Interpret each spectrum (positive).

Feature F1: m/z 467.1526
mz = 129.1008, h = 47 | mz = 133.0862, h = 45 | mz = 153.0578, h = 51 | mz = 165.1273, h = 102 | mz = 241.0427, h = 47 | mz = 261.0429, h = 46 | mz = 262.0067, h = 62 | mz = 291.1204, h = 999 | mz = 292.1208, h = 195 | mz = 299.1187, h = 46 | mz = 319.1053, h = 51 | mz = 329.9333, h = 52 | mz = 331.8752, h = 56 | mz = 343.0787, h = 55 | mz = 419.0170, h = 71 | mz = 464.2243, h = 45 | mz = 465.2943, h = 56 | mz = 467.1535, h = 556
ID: Best ion formula, uncertain: C20H28NaO11+. This scan alone may not settle the call. Retention 6.1 min.

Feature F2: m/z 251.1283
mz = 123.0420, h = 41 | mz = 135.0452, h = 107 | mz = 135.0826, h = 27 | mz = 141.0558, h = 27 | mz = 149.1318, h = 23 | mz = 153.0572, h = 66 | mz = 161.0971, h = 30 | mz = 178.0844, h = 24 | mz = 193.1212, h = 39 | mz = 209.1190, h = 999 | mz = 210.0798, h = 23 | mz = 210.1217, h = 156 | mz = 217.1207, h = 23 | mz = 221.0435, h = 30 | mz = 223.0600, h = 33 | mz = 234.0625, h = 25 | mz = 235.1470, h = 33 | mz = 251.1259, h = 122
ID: Losses from the precursor: C2H2O to 209.1190. Best ion formula, uncertain: C14H19O4+. This scan alone may not settle the call. (p = 0.81). Retention 6.1 min.
Ranked candidates: CCCCCc1oc(CCC(=O)O)c(C(=O)O)c1C as [M+H-H2O]+ 0.07; (7-methoxy-2,2-dimethyl-3,4-dihydrochromen-5-yl) acetate, COc1cc(OC(C)=O)c2c(c1)OC(C)(C)CC2 as [M+H]+ 0.05; Trichorin B, COc1ccc(C=C(C)C)c(OC(C)=O)c1OC as [M+H]+ 0.04; none of these 0.84

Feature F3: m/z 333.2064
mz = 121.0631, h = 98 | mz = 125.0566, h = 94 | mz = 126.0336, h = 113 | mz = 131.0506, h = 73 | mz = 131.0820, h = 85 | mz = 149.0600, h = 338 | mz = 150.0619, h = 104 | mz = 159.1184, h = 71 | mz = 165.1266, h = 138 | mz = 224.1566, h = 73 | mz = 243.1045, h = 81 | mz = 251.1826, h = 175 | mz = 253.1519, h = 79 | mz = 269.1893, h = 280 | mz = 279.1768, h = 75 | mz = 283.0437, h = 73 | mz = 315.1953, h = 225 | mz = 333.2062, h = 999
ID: Losses from the precursor: 3 H2O to 279.1768. Fragment formulas: 279.1768 C20H23O+, 149.0600 C9H9O2+. Likely formula C20H28O4 ([M+H]+, ion C20H29O4+). Retention 6.1 min.

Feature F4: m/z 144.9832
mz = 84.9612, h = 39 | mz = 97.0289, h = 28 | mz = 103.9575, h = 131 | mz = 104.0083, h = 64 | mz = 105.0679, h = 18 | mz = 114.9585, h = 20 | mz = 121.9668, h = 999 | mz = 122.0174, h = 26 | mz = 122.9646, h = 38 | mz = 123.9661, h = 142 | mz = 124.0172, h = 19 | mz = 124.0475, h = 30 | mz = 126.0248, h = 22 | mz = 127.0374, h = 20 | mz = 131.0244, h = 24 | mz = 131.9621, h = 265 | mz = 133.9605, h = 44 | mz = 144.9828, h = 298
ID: Likely chromium adduct ion: CrC2H7NO3+. This scan alone may not settle the call. (p = 0.84). Retention 6.2 min.

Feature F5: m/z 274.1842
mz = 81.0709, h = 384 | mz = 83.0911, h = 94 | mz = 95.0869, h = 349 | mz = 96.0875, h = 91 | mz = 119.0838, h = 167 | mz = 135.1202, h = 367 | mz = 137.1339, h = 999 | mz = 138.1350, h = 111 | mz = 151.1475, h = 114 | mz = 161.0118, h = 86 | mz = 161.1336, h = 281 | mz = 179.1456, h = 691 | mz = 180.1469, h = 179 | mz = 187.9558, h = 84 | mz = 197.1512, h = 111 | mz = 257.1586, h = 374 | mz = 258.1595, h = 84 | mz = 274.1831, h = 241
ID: Losses from the precursor: NH3 to 257.1586. Low-mass fragments fit 137.1339 C10H17+, 95.0869 C7H11+, 81.0709 C6H9+. Retention 6.2 min.

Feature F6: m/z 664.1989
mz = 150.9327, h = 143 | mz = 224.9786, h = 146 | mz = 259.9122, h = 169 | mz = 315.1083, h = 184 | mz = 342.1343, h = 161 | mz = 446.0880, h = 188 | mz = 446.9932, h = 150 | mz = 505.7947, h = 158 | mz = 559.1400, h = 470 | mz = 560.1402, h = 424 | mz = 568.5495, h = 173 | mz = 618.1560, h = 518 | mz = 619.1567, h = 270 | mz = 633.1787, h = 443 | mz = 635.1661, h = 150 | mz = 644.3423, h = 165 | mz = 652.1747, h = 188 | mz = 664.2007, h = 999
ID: No confident match or formula. Retention 6.2 min.

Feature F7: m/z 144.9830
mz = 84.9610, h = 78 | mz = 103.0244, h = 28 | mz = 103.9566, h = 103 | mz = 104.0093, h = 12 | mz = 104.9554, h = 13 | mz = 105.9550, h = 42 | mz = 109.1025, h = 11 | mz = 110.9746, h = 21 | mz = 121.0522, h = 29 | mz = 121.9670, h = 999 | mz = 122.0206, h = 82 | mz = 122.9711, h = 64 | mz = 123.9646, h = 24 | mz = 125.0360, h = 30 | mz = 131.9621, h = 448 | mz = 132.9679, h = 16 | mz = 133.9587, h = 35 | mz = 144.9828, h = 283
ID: Likely chromium adduct ion: CrC2H7NO3+. (p = 0.86). Retention 6.2 min.

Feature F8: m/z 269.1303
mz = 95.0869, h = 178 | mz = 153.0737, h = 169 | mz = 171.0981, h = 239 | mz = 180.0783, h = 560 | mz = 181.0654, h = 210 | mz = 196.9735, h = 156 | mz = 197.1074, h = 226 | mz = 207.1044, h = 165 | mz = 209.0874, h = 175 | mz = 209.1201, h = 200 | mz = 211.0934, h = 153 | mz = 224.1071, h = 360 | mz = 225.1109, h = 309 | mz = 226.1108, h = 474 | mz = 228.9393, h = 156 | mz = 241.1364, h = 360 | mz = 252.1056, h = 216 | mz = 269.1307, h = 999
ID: Losses from the precursor: NH3 to 252.1056, CO to 241.1364. Retention 6.2 min.

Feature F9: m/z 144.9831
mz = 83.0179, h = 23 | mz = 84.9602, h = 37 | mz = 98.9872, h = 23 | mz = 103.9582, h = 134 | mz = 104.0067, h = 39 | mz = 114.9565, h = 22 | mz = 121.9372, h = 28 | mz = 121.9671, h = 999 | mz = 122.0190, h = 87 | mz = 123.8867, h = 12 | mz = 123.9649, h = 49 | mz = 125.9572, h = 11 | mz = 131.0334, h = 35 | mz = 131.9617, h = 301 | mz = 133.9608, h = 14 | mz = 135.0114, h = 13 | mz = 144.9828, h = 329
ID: Likely chromium adduct ion: CrC2H7NO3+. (p = 0.86). Retention 6.2 min.

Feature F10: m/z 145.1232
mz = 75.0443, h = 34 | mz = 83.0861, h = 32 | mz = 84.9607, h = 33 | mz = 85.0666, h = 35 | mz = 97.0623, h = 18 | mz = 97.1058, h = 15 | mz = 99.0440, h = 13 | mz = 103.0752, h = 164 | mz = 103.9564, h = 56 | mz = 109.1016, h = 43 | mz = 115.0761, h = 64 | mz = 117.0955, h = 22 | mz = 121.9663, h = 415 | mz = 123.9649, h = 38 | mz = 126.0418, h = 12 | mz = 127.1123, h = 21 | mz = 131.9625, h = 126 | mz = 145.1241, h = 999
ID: Likely formula C8H16O2 ([M+H]+, ion C8H17O2+). Retention 6.2 min.

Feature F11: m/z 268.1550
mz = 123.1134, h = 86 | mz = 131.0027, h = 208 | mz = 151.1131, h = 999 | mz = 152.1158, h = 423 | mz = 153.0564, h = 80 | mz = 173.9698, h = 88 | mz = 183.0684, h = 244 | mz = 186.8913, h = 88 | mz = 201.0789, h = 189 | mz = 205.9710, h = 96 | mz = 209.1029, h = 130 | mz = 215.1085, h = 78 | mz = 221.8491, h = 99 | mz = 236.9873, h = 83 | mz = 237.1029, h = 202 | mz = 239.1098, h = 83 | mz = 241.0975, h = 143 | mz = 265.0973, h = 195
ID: Fragments: 215.1085 C14H15O2+, 153.0564 C8H9O3+, 151.1131 C10H15O+. Best ion formula, uncertain: C14H22NO4+. Retention 6.3 min.

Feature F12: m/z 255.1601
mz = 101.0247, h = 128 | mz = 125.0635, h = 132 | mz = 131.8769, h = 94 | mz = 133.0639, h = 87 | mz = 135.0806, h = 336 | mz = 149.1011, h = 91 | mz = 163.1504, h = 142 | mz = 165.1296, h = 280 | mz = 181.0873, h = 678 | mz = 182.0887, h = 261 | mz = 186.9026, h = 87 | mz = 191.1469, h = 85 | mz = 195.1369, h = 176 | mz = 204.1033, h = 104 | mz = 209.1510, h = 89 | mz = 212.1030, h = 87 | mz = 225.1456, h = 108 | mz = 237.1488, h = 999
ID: Best ion formula, uncertain: C14H23O4+. This scan alone may not settle the call. Retention 6.3 min.

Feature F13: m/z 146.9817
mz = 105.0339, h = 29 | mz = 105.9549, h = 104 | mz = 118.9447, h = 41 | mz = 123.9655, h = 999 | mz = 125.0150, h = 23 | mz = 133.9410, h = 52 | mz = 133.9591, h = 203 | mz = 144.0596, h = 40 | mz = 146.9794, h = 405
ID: Reads as inorganic or metal-containing ion. (p = 0.80). Retention 6.3 min.

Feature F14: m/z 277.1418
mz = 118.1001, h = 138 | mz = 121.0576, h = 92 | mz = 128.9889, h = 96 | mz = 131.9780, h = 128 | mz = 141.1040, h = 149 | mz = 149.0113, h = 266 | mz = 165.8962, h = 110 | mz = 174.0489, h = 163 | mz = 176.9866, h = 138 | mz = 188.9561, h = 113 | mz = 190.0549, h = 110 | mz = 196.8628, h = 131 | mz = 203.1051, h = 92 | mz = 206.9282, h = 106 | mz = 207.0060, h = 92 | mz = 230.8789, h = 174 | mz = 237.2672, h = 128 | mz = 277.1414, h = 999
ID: Best ion formula, uncertain: C14H22NaO4+. This ion alone may not settle the call. Much of the strong signal is not assigned to this ion. Retention 6.3 min.

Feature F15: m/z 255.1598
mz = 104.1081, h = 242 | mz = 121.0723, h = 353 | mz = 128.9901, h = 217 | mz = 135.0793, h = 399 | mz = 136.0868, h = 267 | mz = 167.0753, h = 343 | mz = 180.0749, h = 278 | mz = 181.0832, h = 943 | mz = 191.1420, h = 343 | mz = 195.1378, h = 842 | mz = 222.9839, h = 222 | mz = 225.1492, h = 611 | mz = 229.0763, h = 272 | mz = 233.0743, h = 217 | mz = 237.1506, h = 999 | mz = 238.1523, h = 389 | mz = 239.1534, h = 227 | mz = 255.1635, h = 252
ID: Losses from the precursor: H2O to 237.1506. Best ion formula, uncertain: C14H23O4+. This scan alone may not settle the call. Much of the strong signal is not assigned to this ion. Retention 6.3 min.

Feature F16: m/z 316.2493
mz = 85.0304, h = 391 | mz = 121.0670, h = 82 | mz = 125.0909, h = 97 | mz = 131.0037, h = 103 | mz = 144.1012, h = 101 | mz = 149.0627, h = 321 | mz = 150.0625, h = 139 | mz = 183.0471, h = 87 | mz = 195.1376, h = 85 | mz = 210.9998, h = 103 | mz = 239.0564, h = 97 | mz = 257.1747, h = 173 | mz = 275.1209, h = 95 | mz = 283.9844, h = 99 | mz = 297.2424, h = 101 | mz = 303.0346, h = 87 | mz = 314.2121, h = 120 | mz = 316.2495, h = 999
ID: Ion formula C17H34NO4+; adduct and structure open. This scan alone may not settle the call. Much of the strong signal is not assigned to this ion. Retention 6.3 min.

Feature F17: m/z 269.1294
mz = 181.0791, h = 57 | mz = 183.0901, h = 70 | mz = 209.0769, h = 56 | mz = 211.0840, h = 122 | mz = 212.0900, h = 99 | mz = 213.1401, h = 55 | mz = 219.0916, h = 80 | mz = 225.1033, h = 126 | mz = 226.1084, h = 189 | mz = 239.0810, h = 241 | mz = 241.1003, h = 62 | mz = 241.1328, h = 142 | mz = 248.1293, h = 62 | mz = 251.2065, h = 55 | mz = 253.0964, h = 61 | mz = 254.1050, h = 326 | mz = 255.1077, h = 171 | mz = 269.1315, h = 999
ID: Losses from the precursor: C2H4 to 241.1003. Best ion formula, uncertain: C16H17N2O2+. This scan alone may not settle the call. Retention 6.4 min.

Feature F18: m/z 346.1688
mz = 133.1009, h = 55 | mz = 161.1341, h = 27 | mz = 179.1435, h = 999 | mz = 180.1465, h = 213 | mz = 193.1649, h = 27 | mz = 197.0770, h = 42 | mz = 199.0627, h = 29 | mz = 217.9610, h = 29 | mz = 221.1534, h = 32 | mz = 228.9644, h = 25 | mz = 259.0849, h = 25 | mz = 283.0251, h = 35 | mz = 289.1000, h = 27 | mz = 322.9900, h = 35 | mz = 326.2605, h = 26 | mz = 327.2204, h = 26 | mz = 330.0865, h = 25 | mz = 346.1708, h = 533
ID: Best ion formula, uncertain: C16H28NO5S+. This scan alone may not settle the call. (p = 0.76). Retention 6.4 min.

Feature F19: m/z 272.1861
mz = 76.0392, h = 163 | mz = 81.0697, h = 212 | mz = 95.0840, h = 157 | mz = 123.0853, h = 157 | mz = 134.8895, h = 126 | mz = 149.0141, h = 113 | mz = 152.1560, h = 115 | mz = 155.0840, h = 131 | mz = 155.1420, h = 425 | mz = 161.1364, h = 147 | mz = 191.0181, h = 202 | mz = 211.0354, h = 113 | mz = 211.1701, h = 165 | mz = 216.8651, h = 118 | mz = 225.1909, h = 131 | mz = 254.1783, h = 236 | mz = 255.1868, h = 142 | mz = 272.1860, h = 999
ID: Losses from the precursor: H2O to 254.1783. Low-mass fragments fit 81.0697 C6H9+, 76.0392 C2H6NO2+. Retention 6.4 min.

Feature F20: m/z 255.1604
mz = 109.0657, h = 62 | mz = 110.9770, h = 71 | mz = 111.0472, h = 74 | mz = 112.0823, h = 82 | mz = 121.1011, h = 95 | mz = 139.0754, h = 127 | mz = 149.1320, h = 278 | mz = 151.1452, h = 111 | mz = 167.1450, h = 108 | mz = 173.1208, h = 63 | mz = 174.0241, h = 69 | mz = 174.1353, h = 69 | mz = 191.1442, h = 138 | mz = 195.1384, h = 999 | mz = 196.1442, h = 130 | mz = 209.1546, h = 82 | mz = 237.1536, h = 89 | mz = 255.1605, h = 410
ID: Likely formula C14H22O4 ([M+H]+, ion C14H23O4+). This scan alone may not settle the call. (p = 0.74). Retention 6.4 min.

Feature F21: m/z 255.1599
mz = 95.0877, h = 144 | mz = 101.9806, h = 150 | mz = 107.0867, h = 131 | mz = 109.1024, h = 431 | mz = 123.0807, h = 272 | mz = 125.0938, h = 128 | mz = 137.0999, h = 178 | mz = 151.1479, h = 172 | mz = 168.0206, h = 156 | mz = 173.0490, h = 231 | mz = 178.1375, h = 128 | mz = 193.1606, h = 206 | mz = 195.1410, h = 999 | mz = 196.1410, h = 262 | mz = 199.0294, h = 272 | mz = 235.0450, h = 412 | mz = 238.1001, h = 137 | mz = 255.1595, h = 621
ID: Losses from the precursor: C2H4O2 to 195.1410, C6H10O4 to 109.1024. Ion formula C14H23O4+; adduct and structure open. This scan alone may not settle the call. Much of the strong signal is not assigned to this ion. Retention 6.4 min.

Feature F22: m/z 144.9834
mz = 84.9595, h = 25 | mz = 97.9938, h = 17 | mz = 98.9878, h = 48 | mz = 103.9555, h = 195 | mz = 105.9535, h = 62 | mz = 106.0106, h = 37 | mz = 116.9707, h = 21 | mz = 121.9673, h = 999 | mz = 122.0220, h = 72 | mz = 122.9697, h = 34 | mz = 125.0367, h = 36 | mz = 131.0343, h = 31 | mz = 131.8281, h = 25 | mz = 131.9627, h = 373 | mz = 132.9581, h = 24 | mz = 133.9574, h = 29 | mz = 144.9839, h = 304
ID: Likely chromium adduct ion: CrC2H7NO3+. This scan alone may not settle the call. (p = 0.84). Retention 6.5 min.

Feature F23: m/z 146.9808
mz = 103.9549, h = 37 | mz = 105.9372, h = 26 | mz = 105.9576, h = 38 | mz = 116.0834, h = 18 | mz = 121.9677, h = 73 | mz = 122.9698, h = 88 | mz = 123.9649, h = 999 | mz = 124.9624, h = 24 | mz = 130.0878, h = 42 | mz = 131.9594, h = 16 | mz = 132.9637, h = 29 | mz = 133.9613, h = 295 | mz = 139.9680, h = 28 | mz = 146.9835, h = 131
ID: Reads as inorganic or metal-containing ion. (p = 0.80). Retention 6.5 min.

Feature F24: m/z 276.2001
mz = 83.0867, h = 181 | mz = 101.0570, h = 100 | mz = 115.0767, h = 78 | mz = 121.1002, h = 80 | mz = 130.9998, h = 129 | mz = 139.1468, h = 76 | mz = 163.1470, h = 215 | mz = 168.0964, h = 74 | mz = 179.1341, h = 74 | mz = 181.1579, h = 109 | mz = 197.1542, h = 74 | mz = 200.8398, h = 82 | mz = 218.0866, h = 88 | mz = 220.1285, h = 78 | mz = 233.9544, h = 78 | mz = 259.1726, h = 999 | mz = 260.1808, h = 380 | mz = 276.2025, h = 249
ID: Low-mass fragments fit 115.0767 C6H11O2+, 83.0867 C6H11+. Retention 6.5 min.

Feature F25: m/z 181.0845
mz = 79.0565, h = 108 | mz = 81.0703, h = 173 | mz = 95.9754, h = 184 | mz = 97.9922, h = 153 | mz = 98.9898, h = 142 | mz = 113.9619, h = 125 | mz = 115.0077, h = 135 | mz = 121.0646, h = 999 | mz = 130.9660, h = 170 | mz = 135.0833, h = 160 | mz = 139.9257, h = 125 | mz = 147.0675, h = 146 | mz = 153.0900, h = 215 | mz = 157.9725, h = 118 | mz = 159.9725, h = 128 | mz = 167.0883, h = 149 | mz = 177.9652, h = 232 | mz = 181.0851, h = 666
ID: Losses from the precursor: CO to 153.0900, C2H4O2 to 121.0646. Low-mass fragments fit 81.0703 C6H9+. Retention 6.5 min.

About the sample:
Species: Mus musculus
Acquired on: maXis 4G
Preparation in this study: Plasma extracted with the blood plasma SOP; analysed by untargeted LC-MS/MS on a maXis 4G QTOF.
Group: germ-free mouse
Study: Nobel twin study blood plasma
Keywords: blood, serum, twins, NAFLD, Cirrhosis
